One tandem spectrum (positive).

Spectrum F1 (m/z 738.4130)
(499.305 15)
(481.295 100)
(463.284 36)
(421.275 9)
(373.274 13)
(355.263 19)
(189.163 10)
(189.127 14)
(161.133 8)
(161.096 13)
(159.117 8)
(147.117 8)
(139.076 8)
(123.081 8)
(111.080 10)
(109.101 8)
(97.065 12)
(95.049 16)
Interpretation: Low-mass fragments fit 161.133 C12H17+, 97.065 C6H9O+, 95.049 C6H7O+. Retention 230 s.

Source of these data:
Organism or sample type: Cucumis melo and Bacillus subtilis
Mass spectrometer: Q Exactive
Study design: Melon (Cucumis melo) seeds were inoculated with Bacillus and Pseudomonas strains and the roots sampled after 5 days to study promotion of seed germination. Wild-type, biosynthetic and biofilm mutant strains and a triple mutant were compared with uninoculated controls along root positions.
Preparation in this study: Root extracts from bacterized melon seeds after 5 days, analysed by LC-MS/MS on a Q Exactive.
This injection: strain: FZB42; time: 5 days; setting: root position: inicio; material: seed root
Project: Bacterized roots 3
